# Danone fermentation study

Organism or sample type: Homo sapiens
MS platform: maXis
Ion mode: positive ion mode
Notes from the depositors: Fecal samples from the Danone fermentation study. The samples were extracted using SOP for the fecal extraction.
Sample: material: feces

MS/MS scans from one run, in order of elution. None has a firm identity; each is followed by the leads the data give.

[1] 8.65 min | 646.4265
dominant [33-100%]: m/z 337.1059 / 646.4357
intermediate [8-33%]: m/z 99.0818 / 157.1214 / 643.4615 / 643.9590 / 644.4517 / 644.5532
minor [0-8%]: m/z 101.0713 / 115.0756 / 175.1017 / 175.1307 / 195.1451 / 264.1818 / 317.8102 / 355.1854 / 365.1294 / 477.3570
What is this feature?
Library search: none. No formula scored well. Small ions: 115.0756 C6H11O2+, 101.0713 C4H9N2O+.

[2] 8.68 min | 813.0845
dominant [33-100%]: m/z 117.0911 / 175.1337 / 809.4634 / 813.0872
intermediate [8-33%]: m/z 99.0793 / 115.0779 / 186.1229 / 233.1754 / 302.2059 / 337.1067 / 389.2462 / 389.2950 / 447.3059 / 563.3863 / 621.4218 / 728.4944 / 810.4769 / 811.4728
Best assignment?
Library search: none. No formula scored well. Small ions: 117.0911 C6H13O2+.

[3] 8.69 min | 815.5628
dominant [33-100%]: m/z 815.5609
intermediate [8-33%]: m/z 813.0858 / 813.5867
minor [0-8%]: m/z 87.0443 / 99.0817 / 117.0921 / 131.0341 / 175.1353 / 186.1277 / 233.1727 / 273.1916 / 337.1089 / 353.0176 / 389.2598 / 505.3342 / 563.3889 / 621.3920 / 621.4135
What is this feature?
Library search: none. No formula scored well. Small ions: 131.0341 C5H7O4+, 87.0443 C4H7O2+.

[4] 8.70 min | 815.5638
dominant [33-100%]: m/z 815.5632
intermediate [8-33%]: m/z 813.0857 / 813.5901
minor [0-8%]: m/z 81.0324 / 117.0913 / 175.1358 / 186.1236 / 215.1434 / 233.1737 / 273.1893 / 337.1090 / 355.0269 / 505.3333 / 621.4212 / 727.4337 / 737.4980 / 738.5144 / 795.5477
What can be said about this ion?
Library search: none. No formula scored well. Small ions: 117.0913 C6H13O2+.

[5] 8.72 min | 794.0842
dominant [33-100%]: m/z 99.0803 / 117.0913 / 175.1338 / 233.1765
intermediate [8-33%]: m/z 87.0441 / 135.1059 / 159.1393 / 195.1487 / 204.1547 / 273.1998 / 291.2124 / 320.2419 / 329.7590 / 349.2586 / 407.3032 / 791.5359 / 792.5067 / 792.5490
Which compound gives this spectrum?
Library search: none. No formula scored well. Small ions: 117.0913 C6H13O2+, 99.0803 C6H11O+, 87.0441 C4H7O2+.

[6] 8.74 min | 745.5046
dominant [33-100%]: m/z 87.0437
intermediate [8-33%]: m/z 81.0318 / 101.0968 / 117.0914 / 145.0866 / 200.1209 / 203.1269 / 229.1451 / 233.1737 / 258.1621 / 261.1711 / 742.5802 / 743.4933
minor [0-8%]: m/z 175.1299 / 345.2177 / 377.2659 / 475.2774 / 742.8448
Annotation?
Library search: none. No formula scored well. Small ions: 145.0866 C7H13O3+, 117.0914 C6H13O2+, 101.0968 C6H13O+, 87.0437 C4H7O2+.

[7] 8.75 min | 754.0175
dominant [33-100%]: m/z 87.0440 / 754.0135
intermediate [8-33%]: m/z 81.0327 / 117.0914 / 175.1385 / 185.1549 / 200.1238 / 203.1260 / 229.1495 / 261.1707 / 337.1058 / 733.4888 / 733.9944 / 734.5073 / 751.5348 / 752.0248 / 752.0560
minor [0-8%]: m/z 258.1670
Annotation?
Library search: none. No formula scored well. Small ions: 117.0914 C6H13O2+, 87.0440 C4H7O2+.

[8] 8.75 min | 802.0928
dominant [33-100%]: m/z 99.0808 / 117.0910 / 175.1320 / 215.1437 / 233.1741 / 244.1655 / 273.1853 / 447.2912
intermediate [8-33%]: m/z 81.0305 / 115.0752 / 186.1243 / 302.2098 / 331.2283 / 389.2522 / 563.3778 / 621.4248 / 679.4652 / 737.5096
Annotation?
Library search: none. No formula scored well. Small ions: 117.0910 C6H13O2+, 115.0752 C6H11O2+, 99.0808 C6H11O+.

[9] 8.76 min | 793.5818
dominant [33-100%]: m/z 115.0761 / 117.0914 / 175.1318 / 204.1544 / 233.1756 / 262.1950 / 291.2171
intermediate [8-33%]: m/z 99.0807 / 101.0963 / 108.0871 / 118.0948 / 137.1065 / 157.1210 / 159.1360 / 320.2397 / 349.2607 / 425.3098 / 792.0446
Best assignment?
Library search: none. No formula scored well. Small ions: 117.0914 C6H13O2+, 101.0963 C6H13O+, 99.0807 C6H11O+.

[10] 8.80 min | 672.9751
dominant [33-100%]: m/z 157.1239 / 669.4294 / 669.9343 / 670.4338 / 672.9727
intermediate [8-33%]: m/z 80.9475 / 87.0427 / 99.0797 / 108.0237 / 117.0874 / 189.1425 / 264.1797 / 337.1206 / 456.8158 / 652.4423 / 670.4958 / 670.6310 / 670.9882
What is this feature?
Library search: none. No formula scored well.

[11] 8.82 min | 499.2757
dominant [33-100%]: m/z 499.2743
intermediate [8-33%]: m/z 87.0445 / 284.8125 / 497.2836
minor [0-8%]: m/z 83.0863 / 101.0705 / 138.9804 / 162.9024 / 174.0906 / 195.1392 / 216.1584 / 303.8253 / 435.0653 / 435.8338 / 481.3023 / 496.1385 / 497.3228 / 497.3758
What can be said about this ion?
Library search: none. No formula scored well. Small ions: 101.0705 C4H9N2O+, 87.0445 C4H7O2+.

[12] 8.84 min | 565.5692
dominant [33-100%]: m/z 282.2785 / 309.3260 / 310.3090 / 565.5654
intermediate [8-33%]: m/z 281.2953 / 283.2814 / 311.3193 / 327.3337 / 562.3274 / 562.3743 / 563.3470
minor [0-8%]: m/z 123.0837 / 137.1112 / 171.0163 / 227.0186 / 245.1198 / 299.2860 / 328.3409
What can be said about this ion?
Ion formula C36H73N2O2+; adduct and structure open. This scan alone may not settle the call.

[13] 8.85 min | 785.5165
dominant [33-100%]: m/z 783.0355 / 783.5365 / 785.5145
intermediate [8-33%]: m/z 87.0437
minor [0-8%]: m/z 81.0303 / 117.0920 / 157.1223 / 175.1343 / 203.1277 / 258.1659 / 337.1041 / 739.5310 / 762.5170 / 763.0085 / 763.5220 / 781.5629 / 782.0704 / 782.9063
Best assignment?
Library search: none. No formula scored well. Small ions: 157.1223 C9H17O2+, 87.0437 C4H7O2+.

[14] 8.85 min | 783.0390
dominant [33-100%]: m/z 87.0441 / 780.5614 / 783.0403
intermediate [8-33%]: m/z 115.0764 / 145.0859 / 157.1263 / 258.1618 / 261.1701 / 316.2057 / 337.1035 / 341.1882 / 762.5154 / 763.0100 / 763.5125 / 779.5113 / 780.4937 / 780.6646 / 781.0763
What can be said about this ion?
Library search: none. No formula scored well. Small ions: 145.0859 C7H13O3+, 87.0441 C4H7O2+.

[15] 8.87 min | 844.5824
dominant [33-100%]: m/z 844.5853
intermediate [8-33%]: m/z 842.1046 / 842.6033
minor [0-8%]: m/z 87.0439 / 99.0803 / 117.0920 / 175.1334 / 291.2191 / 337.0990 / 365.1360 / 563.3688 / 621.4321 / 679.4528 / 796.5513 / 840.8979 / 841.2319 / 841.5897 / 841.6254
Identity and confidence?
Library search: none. No formula scored well. Small ions: 99.0803 C6H11O+, 87.0439 C4H7O2+.

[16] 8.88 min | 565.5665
dominant [33-100%]: m/z 282.2799 [C18H36NO+] / 310.3114 [C20H40NO+] / 565.5684 [precursor]
intermediate [8-33%]: m/z 281.2931 / 283.2831 / 299.3065 [C18H39N2O+] / 309.3265 [C20H41N2+] / 311.3142 / 327.3367 [C20H43N2O+]
minor [0-8%]: m/z 117.0884 / 215.1471 / 300.3109 / 312.3168 / 328.3480 / 395.3575 / 562.3254 / 563.3401 / 563.3782
What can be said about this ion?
Likely N-[2-(hexadecanoylamino)ethyl]octadecanamide, CCCCCCCCCCCCCCCCCC(=O)NCCNC(=O)CCCCCCCCCCCCCCC or a close isomer (C36H72N2O2, [M+H]+). Likely class: Fatty Acyls. This scan alone may not settle the call.
Possible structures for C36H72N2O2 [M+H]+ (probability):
- N-[2-(hexadecanoylamino)ethyl]octadecanamide, CCCCCCCCCCCCCCCCCC(=O)NCCNC(=O)CCCCCCCCCCCCCCC (0.71)
- other (0.29)

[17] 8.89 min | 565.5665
dominant [33-100%]: m/z 282.2791 [C18H36NO+] / 310.3109 [C20H40NO+] / 565.5663 [precursor]
intermediate [8-33%]: m/z 281.2952 [C18H37N2+] / 283.2831 / 299.3054 [C18H39N2O+] / 309.3274 [C20H41N2+] / 311.3120 / 327.3354
minor [0-8%]: m/z 81.0313 / 117.0902 / 186.1259 / 284.2828 / 300.3092 / 328.3428 / 563.3294 / 563.3607
What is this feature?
Likely N-[2-(hexadecanoylamino)ethyl]octadecanamide, CCCCCCCCCCCCCCCCCC(=O)NCCNC(=O)CCCCCCCCCCCCCCC or a close isomer (C36H72N2O2, [M+H]+). Likely class: Fatty Acyls.
Possible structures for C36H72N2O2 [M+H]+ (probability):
- N-[2-(hexadecanoylamino)ethyl]octadecanamide, CCCCCCCCCCCCCCCCCC(=O)NCCNC(=O)CCCCCCCCCCCCCCC (0.73)
- other (0.27)

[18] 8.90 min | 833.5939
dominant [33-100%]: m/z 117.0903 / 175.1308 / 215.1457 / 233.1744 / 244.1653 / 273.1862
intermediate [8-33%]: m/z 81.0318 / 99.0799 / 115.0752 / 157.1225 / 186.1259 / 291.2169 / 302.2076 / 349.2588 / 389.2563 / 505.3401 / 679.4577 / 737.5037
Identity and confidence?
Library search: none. No formula scored well. Small ions: 157.1225 C9H17O2+, 115.0752 C6H11O2+.

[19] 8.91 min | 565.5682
dominant [33-100%]: m/z 282.2794 [C18H36NO+] / 310.3112 [C20H40NO+] / 565.5679 [precursor]
intermediate [8-33%]: m/z 281.2942 [C18H37N2+] / 283.2830 / 299.3051 [C18H39N2O+] / 309.3281 / 311.3160 / 327.3374 [C20H43N2O+]
minor [0-8%]: m/z 81.0317 / 117.0887 / 300.3093 / 328.3423 / 563.3790
What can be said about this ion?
Likely N-[2-(hexadecanoylamino)ethyl]octadecanamide, CCCCCCCCCCCCCCCCCC(=O)NCCNC(=O)CCCCCCCCCCCCCCC or a close isomer (C36H72N2O2, [M+H]+). Likely class: Fatty Acyls.
Possible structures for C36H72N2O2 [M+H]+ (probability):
- N-[2-(hexadecanoylamino)ethyl]octadecanamide, CCCCCCCCCCCCCCCCCC(=O)NCCNC(=O)CCCCCCCCCCCCCCC (0.73)
- other (0.27)

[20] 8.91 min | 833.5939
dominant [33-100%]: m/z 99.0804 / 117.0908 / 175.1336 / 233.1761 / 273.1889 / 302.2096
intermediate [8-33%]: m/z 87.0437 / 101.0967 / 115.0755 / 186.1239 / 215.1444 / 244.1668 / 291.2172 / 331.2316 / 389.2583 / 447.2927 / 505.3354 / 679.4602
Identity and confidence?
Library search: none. No formula scored well. Small ions: 117.0908 C6H13O2+, 115.0755 C6H11O2+, 101.0967 C6H13O+, 99.0804 C6H11O+, 87.0437 C4H7O2+.

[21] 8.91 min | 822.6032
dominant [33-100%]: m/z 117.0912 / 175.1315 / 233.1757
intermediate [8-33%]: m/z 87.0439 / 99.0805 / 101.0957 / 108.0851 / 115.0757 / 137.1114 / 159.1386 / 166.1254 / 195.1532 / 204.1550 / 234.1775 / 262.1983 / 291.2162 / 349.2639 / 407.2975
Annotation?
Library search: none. No formula scored well. Small ions: 159.1386 C9H19O2+, 117.0912 C6H13O2+, 115.0757 C6H11O2+, 99.0805 C6H11O+, 87.0439 C4H7O2+.

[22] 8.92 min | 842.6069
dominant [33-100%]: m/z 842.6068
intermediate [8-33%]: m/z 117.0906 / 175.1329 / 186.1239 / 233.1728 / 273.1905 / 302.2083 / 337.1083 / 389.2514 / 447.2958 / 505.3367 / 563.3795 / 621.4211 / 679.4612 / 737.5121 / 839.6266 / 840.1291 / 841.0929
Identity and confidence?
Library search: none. No formula scored well.

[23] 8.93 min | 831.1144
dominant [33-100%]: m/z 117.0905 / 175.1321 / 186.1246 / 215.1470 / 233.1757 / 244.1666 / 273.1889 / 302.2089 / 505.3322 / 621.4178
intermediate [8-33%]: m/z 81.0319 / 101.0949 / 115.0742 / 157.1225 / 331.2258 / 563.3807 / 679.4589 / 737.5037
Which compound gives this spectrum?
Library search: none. No formula scored well. Small ions: 157.1225 C9H17O2+.

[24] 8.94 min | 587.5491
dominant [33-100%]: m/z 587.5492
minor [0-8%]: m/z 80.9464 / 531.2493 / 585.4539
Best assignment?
Ion formula C36H72N2NaO2+; adduct and structure open. This ion alone may not settle the call.

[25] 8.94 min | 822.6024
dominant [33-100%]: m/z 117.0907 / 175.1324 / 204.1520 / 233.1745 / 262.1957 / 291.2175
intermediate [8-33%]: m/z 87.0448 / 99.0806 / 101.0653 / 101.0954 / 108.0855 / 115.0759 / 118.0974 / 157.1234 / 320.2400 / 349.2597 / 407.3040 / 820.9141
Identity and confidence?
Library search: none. No formula scored well. Small ions: 118.0974 C4H12N3O+, 117.0907 C6H13O2+, 115.0759 C6H11O2+, 99.0806 C6H11O+.
